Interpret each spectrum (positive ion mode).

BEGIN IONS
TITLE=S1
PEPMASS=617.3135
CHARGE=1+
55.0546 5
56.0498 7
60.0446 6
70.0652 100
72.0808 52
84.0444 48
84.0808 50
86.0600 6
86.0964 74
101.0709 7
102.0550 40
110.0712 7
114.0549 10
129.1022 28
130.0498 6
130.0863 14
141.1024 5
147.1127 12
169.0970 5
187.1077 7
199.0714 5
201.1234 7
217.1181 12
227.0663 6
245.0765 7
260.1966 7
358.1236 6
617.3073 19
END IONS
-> Candidate ion formulas, none certain: C26H45N6O11+, score 0.65. Top candidate: [M+H]+ of C26H44N6O11. Assuming C26H45N6O11+: fragment formulas: 358.1236 C14H20N3O8+, 260.1966 C12H26N3O3+, 245.0765 C9H13N2O6+, 227.0663 C9H11N2O5+, 217.1181 C9H17N2O4+, 201.1234 C9H17N2O3+, 199.0714 C8H11N2O4+, 187.1077 C8H15N2O3+, 169.0970 C8H13N2O2+, 147.1127 C6H15N2O2+, 141.1024 C7H13N2O+, 130.0863 C6H12NO2+, 130.0498 C5H8NO3+, 129.1022 C6H13N2O+, 114.0549 C5H8NO2+, 110.0712 C5H8N3+, 102.0550 C4H8NO2+, 101.0709 C4H9N2O+, 86.0964 C5H12N+, 86.0600 C4H8NO+, 84.0808 C5H10N+, 84.0444 C4H6NO+, 72.0808 C4H10N+, 70.0652 C4H8N+, 60.0446 C2H6NO+, 56.0498 C3H6N+, 55.0546 C4H7+. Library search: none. tR 2.2 min.

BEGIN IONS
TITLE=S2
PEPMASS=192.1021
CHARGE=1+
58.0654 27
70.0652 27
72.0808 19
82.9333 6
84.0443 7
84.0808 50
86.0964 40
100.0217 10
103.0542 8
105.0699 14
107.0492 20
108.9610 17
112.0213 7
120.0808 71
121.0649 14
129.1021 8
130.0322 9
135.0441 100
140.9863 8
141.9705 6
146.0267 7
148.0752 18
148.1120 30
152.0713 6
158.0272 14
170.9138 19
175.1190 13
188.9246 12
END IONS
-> Ion formula probably C11H14NO2+. (p = 0.86). tR 0.8 min.
Fragment ions: 58.0654: C3H8N+ | 70.0652: C4H8N+ | 72.0808: C4H10N+ | 84.0443: C4H6NO+ | 84.0808: C5H10N+ | 103.0542: C8H7+ loss of C3H7NO2 | 105.0699: C8H9+ loss of C3H5NO2 | 107.0492: C7H7O+ loss of C4H7NO | 120.0808: C8H10N+ loss of C3H4O2 | 121.0649: C8H9O+ loss of C3H5NO | 135.0441: C8H7O2+ loss of C3H7N | 148.0752: C9H10NO+ loss of C2H4O | 148.1120: C10H14N+ loss of CO2 | 152.0713: C8H10NO2+ loss of C3H4

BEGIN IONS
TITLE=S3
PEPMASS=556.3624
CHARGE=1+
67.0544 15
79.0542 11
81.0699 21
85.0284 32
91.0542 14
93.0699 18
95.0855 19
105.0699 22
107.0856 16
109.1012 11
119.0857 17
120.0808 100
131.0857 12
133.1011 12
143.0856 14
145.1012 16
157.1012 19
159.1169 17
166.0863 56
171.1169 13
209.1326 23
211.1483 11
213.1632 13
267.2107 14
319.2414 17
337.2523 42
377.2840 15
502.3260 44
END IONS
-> Likely Phe-CA, CC(CCC(=O)NC(Cc1ccccc1)C(=O)O)C1CCC2C3C(O)CC4CC(O)CCC4(C)C3CC(O)C12C (C33H49NO6, [M+H]+). (p = 0.77). tR 2.8 min.
Fragment ions: 67.0544: C5H7+ | 79.0542: C6H7+ (*c1ccccc1) | 81.0699: C6H9+ | 85.0284: C4H5O2+ | 91.0542: C7H7+ benzyl/tropylium | 93.0699: C7H9+ (*Cc1ccccc1) | 95.0855: C7H11+ | 105.0699: C8H9+ | 107.0856: C8H11+ | 109.1012: C8H13+ | 119.0857: C9H11+ | 120.0808: C8H10N+ phenylalanine immonium | 131.0857: C10H11+ | 133.1011: C10H13+ | 143.0856: C11H11+ | 145.1012: C11H13+ | 157.1012: C12H13+ | 159.1169: C12H15+ | 166.0863: C9H12NO2+ (*NC(Cc1ccccc1)C(=O)O) | 171.1169: C13H15+ | 209.1326: C16H17+ | 211.1483: C16H19+ | 213.1632: C16H21+ | 267.2107: C20H27+ | 319.2414: C24H31+ | 337.2523: C24H33O+ | 377.2840: C27H37O+
Ranked candidates for C33H49NO6 [M+H]+: Phe-CA, CC(CCC(=O)NC(Cc1ccccc1)C(=O)O)C1CCC2C3C(O)CC4CC(O)CCC4(C)C3CC(O)C12C: 0.77 | not listed: 0.23

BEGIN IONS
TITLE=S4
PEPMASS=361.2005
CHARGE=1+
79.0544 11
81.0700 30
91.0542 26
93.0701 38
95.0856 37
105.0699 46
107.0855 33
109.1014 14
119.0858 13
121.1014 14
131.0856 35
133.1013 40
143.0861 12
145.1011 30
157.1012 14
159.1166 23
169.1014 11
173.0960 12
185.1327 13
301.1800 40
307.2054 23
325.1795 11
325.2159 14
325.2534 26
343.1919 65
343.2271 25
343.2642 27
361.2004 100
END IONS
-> The ion is C21H29O5+. (p = 1.00). tR 0.1 min.
Fragment ions: 79.0544: C6H7+ | 81.0700: C6H9+ | 91.0542: C7H7+ | 93.0701: C7H9+ | 95.0856: C7H11+ | 105.0699: C8H9+ | 107.0855: C8H11+ | 109.1014: C8H13+ | 119.0858: C9H11+ | 121.1014: C9H13+ | 131.0856: C10H11+ | 133.1013: C10H13+ | 143.0861: C11H11+ | 145.1011: C11H13+ | 157.1012: C12H13+ | 159.1166: C12H15+ | 169.1014: C13H13+ | 173.0960: C12H13O+ | 185.1327: C14H17+ | 301.1800: C19H25O3+ loss of C2H4O2 | 325.1795: C21H25O3+ loss of 2 H2O | 361.2004: precursor
Ranked candidates for C21H28O5 [M+H]+: CC(=O)C1CCC2(O)C3=CC(=O)C4CC(O)C(=O)CC4(C)C3CCC12C: 0.05 | CC(=O)C1(O)CC(=O)C2C3CC=C4CC(O)CCC4(C)C3C(=O)CC21C: 0.05 | Cortisone, CC12CCC(=O)C=C1CCC1C2C(=O)CC2(C)C1CCC2(O)C(=O)CO: 0.05 | not listed: 0.85

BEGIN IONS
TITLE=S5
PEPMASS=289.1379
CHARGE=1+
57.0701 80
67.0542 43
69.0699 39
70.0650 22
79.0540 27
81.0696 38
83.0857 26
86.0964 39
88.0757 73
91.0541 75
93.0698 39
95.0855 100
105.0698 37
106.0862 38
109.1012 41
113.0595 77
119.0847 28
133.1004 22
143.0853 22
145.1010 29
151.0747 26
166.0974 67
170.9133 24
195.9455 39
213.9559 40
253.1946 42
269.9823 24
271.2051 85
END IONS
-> Low-mass fragments fit 166.0974 C8H12N3O+, 145.1010 C11H13+, 143.0853 C11H11+, 113.0595 C6H9O2+, 109.1012 C8H13+, 106.0862 C4H12NO2+, 105.0698 C8H9+, 95.0855 C7H11+, 93.0698 C7H9+, 91.0541 C7H7+, 88.0757 C4H10NO+, 86.0964 C5H12N+, 83.0857 C6H11+, 81.0696 C6H9+, 79.0540 C6H7+, 70.0650 C4H8N+, 69.0699 C5H9+, 67.0542 C5H7+, 57.0701 C4H9+. Commonly read as 91.0541 (benzyl or tropylium), 86.0964 (leucine or isoleucine immonium), 70.0650 (proline immonium), though other structures fit. No confident formula. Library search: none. tR 3.1 min.

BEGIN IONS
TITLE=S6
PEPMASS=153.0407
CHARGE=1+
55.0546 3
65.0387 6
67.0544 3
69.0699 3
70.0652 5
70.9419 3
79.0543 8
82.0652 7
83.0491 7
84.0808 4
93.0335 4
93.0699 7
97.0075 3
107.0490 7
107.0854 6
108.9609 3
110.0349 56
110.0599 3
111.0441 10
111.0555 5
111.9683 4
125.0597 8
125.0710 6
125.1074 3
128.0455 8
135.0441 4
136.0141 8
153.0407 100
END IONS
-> Ion C5H5N4O2+, likely [M+H]+ of C5H4N4O2; structure open. tR 0.9 min.

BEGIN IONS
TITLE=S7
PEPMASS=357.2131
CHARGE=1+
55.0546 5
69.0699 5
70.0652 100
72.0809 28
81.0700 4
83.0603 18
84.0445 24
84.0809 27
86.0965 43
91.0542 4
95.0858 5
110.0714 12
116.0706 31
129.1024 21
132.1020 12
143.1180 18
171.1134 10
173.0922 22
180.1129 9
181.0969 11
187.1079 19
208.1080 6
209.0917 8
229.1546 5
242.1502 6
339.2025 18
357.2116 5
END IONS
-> Tentatively Gln-Leu-Pro, CC(C)CC(NC(=O)C(N)CCC(N)=O)C(=O)N1CCCC1C(=O)O or a related isomer (C16H28N4O5, [M+H]+). (p = 0.50). tR 1.9 min.
Fragment ions: 55.0546: C4H7+ | 69.0699: C5H9+ | 70.0652: C4H8N+ | 72.0809: C4H10N+ | 81.0700: C6H9+ | 83.0603: C4H7N2+ | 84.0445: C4H6NO+ | 84.0809: C5H10N+ | 86.0965: C5H12N+ | 91.0542: C7H7+ | 95.0858: C7H11+ | 110.0714: C5H8N3+ | 116.0706: C5H10NO2+ | 129.1024: C6H13N2O+ | 132.1020: C6H14NO2+ | 143.1180: C7H15N2O+ | 171.1134: C8H15N2O2+ | 173.0922: C7H13N2O3+ | 180.1129: C9H14N3O+ | 181.0969: C9H13N2O2+ | 187.1079: C8H15N2O3+ | 208.1080: C10H14N3O2+ | 209.0917: C10H13N2O3+ | 229.1546: C11H21N2O3+ | 242.1502: C11H20N3O3+ | 339.2025: C16H27N4O4+ loss of H2O | 357.2116: precursor

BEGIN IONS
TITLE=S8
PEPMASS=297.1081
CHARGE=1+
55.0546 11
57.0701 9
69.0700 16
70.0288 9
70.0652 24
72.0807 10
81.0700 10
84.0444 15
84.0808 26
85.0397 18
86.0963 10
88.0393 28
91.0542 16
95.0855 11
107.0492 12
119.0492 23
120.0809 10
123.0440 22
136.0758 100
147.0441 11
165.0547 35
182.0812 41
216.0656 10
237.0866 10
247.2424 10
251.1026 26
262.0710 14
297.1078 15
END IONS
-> Likely Aspartyltyrosine, NC(CC(=O)O)C(=O)NC(Cc1ccc(O)cc1)C(=O)O or a close isomer (C13H16N2O6, [M+H]+). Likely class: Carboxylic acids and derivatives. (p = 0.72). tR 0.5 min.
Fragment ions: 55.0546: C4H7+ | 57.0701: C4H9+ | 69.0700: C5H9+ | 70.0288: C3H4NO+ | 70.0652: C4H8N+ | 72.0807: C4H10N+ | 81.0700: C6H9+ | 84.0444: C4H6NO+ | 84.0808: C5H10N+ | 85.0397: C3H5N2O+ | 86.0963: C5H12N+ | 88.0393: C3H6NO2+ | 91.0542: C7H7+ | 95.0855: C7H11+ | 107.0492: C7H7O+ | 119.0492: C8H7O+ | 120.0809: C8H10N+ | 123.0440: C7H7O2+ | 136.0758: C8H10NO+ | 147.0441: C9H7O2+ | 165.0547: C9H9O3+ | 182.0812: C9H12NO3+ | 216.0656: C12H10NO3+ loss of CH7NO3 | 237.0866: C11H13N2O4+ loss of C2H4O2 | 251.1026: C12H15N2O4+ loss of CH2O2 | 262.0710: C13H12NO5+ loss of H2O + NH3 | 297.1078: precursor
Ranked candidates for C13H16N2O6 [M+H]+: Aspartyltyrosine, NC(CC(=O)O)C(=O)NC(Cc1ccc(O)cc1)C(=O)O: 0.72 | NC(CC(=O)NC(Cc1ccc(O)cc1)C(=O)O)C(=O)O: 0.05 | not listed: 0.23

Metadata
Mass spectrometer: Q Exactive
Preparation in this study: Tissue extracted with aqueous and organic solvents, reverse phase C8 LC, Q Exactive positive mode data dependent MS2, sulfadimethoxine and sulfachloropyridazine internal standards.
Sample metadata: run type: pooled QC; method: C8 reverse phase, positive mode, Q Exactive ddMS2
Title: Mice GIMap Small-Intestine Positive
